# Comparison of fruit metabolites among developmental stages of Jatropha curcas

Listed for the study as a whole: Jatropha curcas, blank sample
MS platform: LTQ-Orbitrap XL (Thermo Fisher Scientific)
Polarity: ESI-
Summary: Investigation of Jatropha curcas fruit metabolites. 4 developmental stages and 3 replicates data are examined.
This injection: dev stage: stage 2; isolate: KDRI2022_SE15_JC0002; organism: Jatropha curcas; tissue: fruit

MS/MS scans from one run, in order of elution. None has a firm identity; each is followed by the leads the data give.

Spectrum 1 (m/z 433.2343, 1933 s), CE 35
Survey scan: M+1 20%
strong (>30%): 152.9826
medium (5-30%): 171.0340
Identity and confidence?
Tentative composition C21H38O7P-. A better scan would help confirm this.

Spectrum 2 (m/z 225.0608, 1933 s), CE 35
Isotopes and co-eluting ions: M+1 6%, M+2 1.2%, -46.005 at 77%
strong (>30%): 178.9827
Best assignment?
Tentative composition C7H13O8-. Much of the strong signal is not assigned to this ion.

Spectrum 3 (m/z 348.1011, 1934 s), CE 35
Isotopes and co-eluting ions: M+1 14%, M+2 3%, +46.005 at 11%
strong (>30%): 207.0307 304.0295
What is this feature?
[M-H]- of C16H19N3O4S; a weak lead is Ampicillin, CC1(C)SC2C(NC(=O)C(N)c3ccccc3)C(=O)N2C1C(=O)O or something close to it. A better scan would help confirm this. Confidence 0.68.
Ranked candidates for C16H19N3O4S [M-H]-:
  Ampicillin, CC1(C)SC2C(NC(=O)C(N)c3ccccc3)C(=O)N2C1C(=O)O (0.68)
  Penicillin T, CC1(C)SC2C(NC(=O)Cc3ccc(N)cc3)C(=O)N2C1C(=O)O (0.03)
  none of these (0.29)

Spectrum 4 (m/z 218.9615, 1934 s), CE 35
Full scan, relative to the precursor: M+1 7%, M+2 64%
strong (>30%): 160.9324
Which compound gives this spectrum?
The ion is C8H5Cl2O3-. A better scan would help confirm this. Much of the strong signal is not assigned to this ion.

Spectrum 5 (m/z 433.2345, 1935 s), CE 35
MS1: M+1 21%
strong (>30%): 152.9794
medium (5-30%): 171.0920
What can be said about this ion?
Tentative composition C21H38O7P-. A better scan would help confirm this. Much of the strong signal is not assigned to this ion.

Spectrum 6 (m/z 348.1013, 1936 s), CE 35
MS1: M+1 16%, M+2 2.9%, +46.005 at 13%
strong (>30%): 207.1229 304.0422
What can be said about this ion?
Tentative composition C16H18N3O4S-. A better scan would help confirm this. Much of the strong signal is not assigned to this ion.

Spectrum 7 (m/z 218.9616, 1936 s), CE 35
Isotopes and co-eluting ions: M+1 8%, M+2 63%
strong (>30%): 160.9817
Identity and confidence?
Tentative composition C8H5Cl2O3-. Much of the strong signal is not assigned to this ion.

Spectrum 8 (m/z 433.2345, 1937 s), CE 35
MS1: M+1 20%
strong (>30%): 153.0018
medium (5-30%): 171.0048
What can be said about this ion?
Tentative composition C21H38O7P-. A better scan would help confirm this. Much of the strong signal is not assigned to this ion.
